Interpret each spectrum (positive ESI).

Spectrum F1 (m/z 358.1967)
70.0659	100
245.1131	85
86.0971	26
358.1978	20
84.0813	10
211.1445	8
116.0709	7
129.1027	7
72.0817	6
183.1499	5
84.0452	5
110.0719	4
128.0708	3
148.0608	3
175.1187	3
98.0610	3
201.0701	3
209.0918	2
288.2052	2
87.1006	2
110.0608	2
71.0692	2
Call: [M+H]+ of C16H27N3O6; a weak lead is Ile-Pro-Glu, CCC(C)C(N)C(=O)N1CCCC1C(=O)NC(CCC(=O)O)C(=O)O or something close to it. Retention time: 427 s.
Assigned peaks: m/z 358.1978 C16H28N3O6+ (precursor); m/z 245.1131 C10H17N2O5+; m/z 211.1445 C11H19N2O2+; m/z 183.1499 C10H19N2O+; m/z 129.1027 C6H13N2O+; m/z 116.0709 C5H10NO2+; m/z 86.0971 C5H12N+; m/z 84.0813 C5H10N+; m/z 84.0452 C4H6NO+; m/z 72.0817 C4H10N+; m/z 70.0659 C4H8N+
Candidates for C16H27N3O6 [M+H]+, with the chance of each: Ile-Pro-Glu, CCC(C)C(N)C(=O)N1CCCC1C(=O)NC(CCC(=O)O)C(=O)O: 0.13; Leu-Pro-Glu, CC(C)CC(N)C(=O)N1CCCC1C(=O)NC(CCC(=O)O)C(=O)O: 0.10; not listed: 0.77

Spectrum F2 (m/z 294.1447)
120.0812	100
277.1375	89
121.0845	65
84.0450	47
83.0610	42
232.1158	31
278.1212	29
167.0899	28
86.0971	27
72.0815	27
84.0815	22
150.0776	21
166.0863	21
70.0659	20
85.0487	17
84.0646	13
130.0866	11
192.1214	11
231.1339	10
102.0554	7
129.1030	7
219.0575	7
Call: [M+H]+ of C14H19N3O4; a weak lead is Gln-Phe, NC(=O)CCC(N)C(=O)NC(Cc1ccccc1)C(=O)O or something close to it. Likely class: Carboxylic acids and derivatives. Retention time: 369 s.
Assigned peaks: m/z 166.0863 C9H12NO2+; m/z 130.0866 C6H12NO2+; m/z 129.1030 C6H13N2O+; m/z 120.0812 C8H10N+; m/z 102.0554 C4H8NO2+; m/z 86.0971 C5H12N+; m/z 84.0815 C5H10N+; m/z 84.0450 C4H6NO+; m/z 83.0610 C4H7N2+; m/z 72.0815 C4H10N+; m/z 70.0659 C4H8N+
Candidates for C14H19N3O4 [M+H]+, with the chance of each: Gln-Phe, NC(=O)CCC(N)C(=O)NC(Cc1ccccc1)C(=O)O: 0.40; not listed: 0.60

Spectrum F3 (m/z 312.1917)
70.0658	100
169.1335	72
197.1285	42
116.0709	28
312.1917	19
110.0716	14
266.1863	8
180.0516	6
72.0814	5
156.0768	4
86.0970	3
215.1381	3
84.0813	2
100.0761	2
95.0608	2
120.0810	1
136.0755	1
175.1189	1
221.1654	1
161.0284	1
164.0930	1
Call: [M+H]+ of C15H25N3O4; a weak lead is Pro-Val-Pro, CC(C)C(NC(=O)C1CCCN1)C(=O)N1CCCC1C(=O)O or something close to it. Retention time: 421 s.
Assigned peaks: m/z 312.1917 C15H26N3O4+ (precursor); m/z 266.1863 C14H24N3O2+ loss of CH2O2; m/z 197.1285 C10H17N2O2+; m/z 169.1335 C9H17N2O+; m/z 116.0709 C5H10NO2+; m/z 110.0716 C5H8N3+; m/z 72.0814 C4H10N+; m/z 70.0658 C4H8N+
Candidates for C15H25N3O4 [M+H]+, with the chance of each: Pro-Val-Pro, CC(C)C(NC(=O)C1CCCN1)C(=O)N1CCCC1C(=O)O: 0.62; Val-pro-pro, CC(C)C(N)C(=O)N1CCCC1C(=O)N1CCCC1C(=O)O: 0.06; not listed: 0.32

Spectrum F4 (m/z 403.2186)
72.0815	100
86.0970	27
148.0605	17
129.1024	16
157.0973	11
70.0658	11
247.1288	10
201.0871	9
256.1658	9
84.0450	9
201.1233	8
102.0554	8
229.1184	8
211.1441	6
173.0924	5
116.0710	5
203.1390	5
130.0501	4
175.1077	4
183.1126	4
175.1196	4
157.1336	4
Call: Tentative composition C17H31N4O7+. Retention time: 433 s.
Assigned peaks: m/z 256.1658 C12H22N3O3+; m/z 247.1288 C10H19N2O5+; m/z 229.1184 C10H17N2O4+; m/z 211.1441 C11H19N2O2+; m/z 203.1390 C9H19N2O3+; m/z 201.1233 C9H17N2O3+; m/z 201.0871 C8H13N2O4+; m/z 183.1126 C9H15N2O2+; m/z 175.1196 C6H15N4O2+; m/z 175.1077 C7H15N2O3+; m/z 173.0924 C7H13N2O3+; m/z 157.1336 C8H17N2O+; m/z 157.0973 C7H13N2O2+; m/z 148.0605 C5H10NO4+; m/z 130.0501 C5H8NO3+; m/z 129.1024 C6H13N2O+; m/z 116.0710 C5H10NO2+; m/z 102.0554 C4H8NO2+; m/z 86.0970 C5H12N+; m/z 84.0450 C4H6NO+; m/z 72.0815 C4H10N+; m/z 70.0658 C4H8N+

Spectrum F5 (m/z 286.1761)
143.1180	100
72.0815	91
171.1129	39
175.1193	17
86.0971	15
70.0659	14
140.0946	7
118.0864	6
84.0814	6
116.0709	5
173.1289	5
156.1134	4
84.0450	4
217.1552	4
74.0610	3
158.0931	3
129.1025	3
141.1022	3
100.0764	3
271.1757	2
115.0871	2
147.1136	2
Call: Likely formula C13H23N3O4 ([M+H]+, ion C13H24N3O4+). A better scan would help confirm this. Retention time: 361 s.
Assigned peaks: m/z 173.1289 C8H17N2O2+; m/z 171.1129 C8H15N2O2+; m/z 143.1180 C7H15N2O+; m/z 118.0864 C5H12NO2+; m/z 116.0709 C5H10NO2+; m/z 86.0971 C5H12N+; m/z 84.0814 C5H10N+; m/z 72.0815 C4H10N+; m/z 70.0659 C4H8N+

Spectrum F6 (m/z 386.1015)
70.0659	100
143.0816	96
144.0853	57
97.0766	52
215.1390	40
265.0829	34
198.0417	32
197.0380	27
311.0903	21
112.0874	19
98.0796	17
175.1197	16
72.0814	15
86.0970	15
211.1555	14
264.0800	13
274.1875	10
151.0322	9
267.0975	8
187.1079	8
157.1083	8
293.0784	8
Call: Small ions: 157.1083 C6H13N4O+, 143.0816 C6H11N2O2+, 112.0874 C5H10N3+, 97.0766 C5H9N2+, 86.0970 C5H12N+, 72.0814 C4H10N+, 70.0659 C4H8N+. No confident formula. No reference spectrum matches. Retention time: 360 s.

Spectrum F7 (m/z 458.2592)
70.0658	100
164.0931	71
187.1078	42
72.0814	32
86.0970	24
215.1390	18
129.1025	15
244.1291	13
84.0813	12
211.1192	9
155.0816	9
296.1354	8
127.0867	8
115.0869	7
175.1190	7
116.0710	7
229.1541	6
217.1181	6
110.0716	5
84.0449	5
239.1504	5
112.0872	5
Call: Small ions: 164.0931 C7H10N5+, 155.0816 C7H11N2O2+, 129.1025 C6H13N2O+, 127.0867 C6H11N2O+, 116.0710 C5H10NO2+, 115.0869 C5H11N2O+, 110.0716 C5H8N3+, 86.0970 C5H12N+, 84.0813 C5H10N+, 84.0449 C4H6NO+, 72.0814 C4H10N+, 70.0658 C4H8N+. No confident formula. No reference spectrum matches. Retention time: 443 s.

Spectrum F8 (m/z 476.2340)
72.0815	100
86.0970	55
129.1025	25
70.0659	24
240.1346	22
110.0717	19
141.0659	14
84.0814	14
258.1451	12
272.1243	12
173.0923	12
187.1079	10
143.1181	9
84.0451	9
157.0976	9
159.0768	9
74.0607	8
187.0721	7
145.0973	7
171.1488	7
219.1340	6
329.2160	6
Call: Tentative composition C19H34N5O9+. A better scan would help confirm this. Retention time: 434 s.
Assigned peaks: m/z 272.1243 C11H18N3O5+; m/z 258.1451 C11H20N3O4+; m/z 240.1346 C11H18N3O3+; m/z 219.1340 C9H19N2O4+; m/z 187.1079 C8H15N2O3+; m/z 187.0721 C7H11N2O4+; m/z 173.0923 C7H13N2O3+; m/z 171.1488 C9H19N2O+; m/z 159.0768 C6H11N2O3+; m/z 157.0976 C7H13N2O2+; m/z 145.0973 C6H13N2O2+; m/z 143.1181 C7H15N2O+; m/z 141.0659 C6H9N2O2+; m/z 129.1025 C6H13N2O+; m/z 110.0717 C5H8N3+; m/z 86.0970 C5H12N+; m/z 84.0814 C5H10N+; m/z 84.0451 C4H6NO+; m/z 74.0607 C3H8NO+; m/z 72.0815 C4H10N+; m/z 70.0659 C4H8N+

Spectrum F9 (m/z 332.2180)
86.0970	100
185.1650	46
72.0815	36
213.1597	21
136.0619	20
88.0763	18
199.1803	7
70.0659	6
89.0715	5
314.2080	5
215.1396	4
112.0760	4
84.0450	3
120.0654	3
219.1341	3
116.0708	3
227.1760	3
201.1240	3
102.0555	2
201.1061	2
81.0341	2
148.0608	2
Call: Likely formula C15H29N3O5 ([M+H]+, ion C15H30N3O5+). Likely class: Polypeptides. Retention time: 374 s.
Assigned peaks: m/z 314.2080 C15H28N3O4+ loss of H2O; m/z 215.1396 C10H19N2O3+; m/z 213.1597 C11H21N2O2+; m/z 199.1803 C11H23N2O+; m/z 185.1650 C10H21N2O+; m/z 89.0715 C3H9N2O+; m/z 88.0763 C4H10NO+; m/z 86.0970 C5H12N+; m/z 72.0815 C4H10N+; m/z 70.0659 C4H8N+
Candidates for C15H29N3O5 [M+H]+, with the chance of each: Ile-Ile-Ser, CCC(C)C(N)C(=O)NC(C(=O)NC(CO)C(=O)O)C(C)CC: 0.09; Ile-Leu-Ser, CCC(C)C(N)C(=O)NC(CC(C)C)C(=O)NC(CO)C(=O)O: 0.08; Leu-Ile-Ser, CCC(C)C(NC(=O)C(N)CC(C)C)C(=O)NC(CO)C(=O)O: 0.07; Leu-Leu-Ser, CC(C)CC(N)C(=O)NC(CC(C)C)C(=O)NC(CO)C(=O)O: 0.05; not listed: 0.71

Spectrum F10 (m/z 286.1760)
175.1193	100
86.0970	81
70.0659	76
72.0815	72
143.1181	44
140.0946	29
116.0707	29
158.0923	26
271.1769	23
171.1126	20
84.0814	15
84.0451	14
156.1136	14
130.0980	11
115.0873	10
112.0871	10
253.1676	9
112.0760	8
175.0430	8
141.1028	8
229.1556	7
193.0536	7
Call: Likely formula C13H23N3O4 ([M+H]+, ion C13H24N3O4+). Retention time: 351 s.
Assigned peaks: m/z 229.1556 C11H21N2O3+ loss of C2H3NO; m/z 171.1126 C8H15N2O2+; m/z 158.0923 C6H12N3O2+; m/z 156.1136 C7H14N3O+; m/z 143.1181 C7H15N2O+; m/z 141.1028 C7H13N2O+; m/z 130.0980 C5H12N3O+; m/z 116.0707 C5H10NO2+; m/z 115.0873 C5H11N2O+; m/z 112.0871 C5H10N3+; m/z 112.0760 C6H10NO+; m/z 86.0970 C5H12N+; m/z 84.0814 C5H10N+; m/z 84.0451 C4H6NO+; m/z 72.0815 C4H10N+; m/z 70.0659 C4H8N+

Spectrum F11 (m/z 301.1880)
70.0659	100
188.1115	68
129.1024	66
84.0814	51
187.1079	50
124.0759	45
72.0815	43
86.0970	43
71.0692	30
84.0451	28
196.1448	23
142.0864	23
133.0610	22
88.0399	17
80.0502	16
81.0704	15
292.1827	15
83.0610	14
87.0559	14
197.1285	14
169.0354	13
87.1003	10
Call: Small ions: 142.0864 C7H12NO2+, 129.1024 C6H13N2O+, 124.0759 C7H10NO+, 88.0399 C3H6NO2+, 87.0559 C3H7N2O+, 86.0970 C5H12N+, 84.0814 C5H10N+, 84.0451 C4H6NO+, 83.0610 C4H7N2+, 81.0704 C6H9+, 80.0502 C5H6N+, 72.0815 C4H10N+, 70.0659 C4H8N+. No confident formula. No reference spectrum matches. Retention time: 396 s.

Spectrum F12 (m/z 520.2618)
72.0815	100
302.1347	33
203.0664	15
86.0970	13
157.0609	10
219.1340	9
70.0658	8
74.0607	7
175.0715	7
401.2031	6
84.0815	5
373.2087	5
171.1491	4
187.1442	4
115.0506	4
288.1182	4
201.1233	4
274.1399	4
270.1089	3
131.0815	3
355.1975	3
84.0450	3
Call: Small ions: 157.0609 C6H9N2O3+, 86.0970 C5H12N+, 74.0607 C3H8NO+, 72.0815 C4H10N+, 70.0658 C4H8N+. No confident formula. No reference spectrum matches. Retention time: 438 s.

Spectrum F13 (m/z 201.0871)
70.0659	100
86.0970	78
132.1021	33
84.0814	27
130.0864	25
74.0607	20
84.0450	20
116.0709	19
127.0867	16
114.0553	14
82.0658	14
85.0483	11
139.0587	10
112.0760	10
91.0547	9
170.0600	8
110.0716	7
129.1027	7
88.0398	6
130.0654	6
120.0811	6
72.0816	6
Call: Tentative composition C8H13N2O4+. Retention time: 440 s.
Assigned peaks: m/z 130.0864 C6H12NO2+ loss of C2HNO2; m/z 129.1027 C6H13N2O+ loss of C2O3; m/z 127.0867 C6H11N2O+ loss of C2H2O3; m/z 116.0709 C5H10NO2+ loss of C3H3NO2; m/z 114.0553 C5H8NO2+ loss of C3H5NO2; m/z 112.0760 C6H10NO+ loss of C2H3NO3; m/z 91.0547 C7H7+; m/z 88.0398 C3H6NO2+; m/z 86.0970 C5H12N+; m/z 84.0814 C5H10N+; m/z 84.0450 C4H6NO+; m/z 82.0658 C5H8N+; m/z 74.0607 C3H8NO+; m/z 72.0816 C4H10N+; m/z 70.0659 C4H8N+

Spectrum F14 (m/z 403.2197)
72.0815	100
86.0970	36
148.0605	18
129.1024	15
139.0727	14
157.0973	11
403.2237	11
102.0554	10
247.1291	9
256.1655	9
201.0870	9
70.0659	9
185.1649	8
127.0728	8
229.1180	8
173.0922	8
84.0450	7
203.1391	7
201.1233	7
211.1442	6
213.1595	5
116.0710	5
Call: Tentative composition C17H31N4O7+. Retention time: 430 s.
Assigned peaks: m/z 403.2237 C17H31N4O7+ (precursor); m/z 256.1655 C12H22N3O3+; m/z 247.1291 C10H19N2O5+; m/z 229.1180 C10H17N2O4+; m/z 213.1595 C11H21N2O2+; m/z 211.1442 C11H19N2O2+; m/z 203.1391 C9H19N2O3+; m/z 201.1233 C9H17N2O3+; m/z 201.0870 C8H13N2O4+; m/z 185.1649 C10H21N2O+; m/z 173.0922 C7H13N2O3+; m/z 157.0973 C7H13N2O2+; m/z 148.0605 C5H10NO4+; m/z 129.1024 C6H13N2O+; m/z 116.0710 C5H10NO2+; m/z 102.0554 C4H8NO2+; m/z 86.0970 C5H12N+; m/z 84.0450 C4H6NO+; m/z 72.0815 C4H10N+; m/z 70.0659 C4H8N+

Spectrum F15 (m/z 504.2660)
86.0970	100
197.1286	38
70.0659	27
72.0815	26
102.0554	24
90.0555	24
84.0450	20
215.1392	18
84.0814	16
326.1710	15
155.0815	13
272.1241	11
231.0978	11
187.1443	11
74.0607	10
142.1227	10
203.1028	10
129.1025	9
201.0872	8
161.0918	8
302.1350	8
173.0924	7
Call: Likely formula C21H37N5O9 ([M+H]+, ion C21H38N5O9+). A better scan would help confirm this. Retention time: 438 s.
Assigned peaks: m/z 326.1710 C15H24N3O5+; m/z 302.1350 C12H20N3O6+; m/z 272.1241 C11H18N3O5+; m/z 231.0978 C9H15N2O5+; m/z 215.1392 C10H19N2O3+; m/z 203.1028 C8H15N2O4+; m/z 201.0872 C8H13N2O4+; m/z 197.1286 C10H17N2O2+; m/z 187.1443 C9H19N2O2+; m/z 173.0924 C7H13N2O3+; m/z 161.0918 C6H13N2O3+; m/z 155.0815 C7H11N2O2+; m/z 142.1227 C8H16NO+; m/z 129.1025 C6H13N2O+; m/z 102.0554 C4H8NO2+; m/z 90.0555 C3H8NO2+; m/z 86.0970 C5H12N+; m/z 84.0814 C5H10N+; m/z 84.0450 C4H6NO+; m/z 74.0607 C3H8NO+; m/z 72.0815 C4H10N+; m/z 70.0659 C4H8N+

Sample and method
Sample origin: Streptomyces clavuligerus
Mass spectrometer: Q Exactive
Sample metadata: genotype: nocE overexpression; extract: methanol
Title: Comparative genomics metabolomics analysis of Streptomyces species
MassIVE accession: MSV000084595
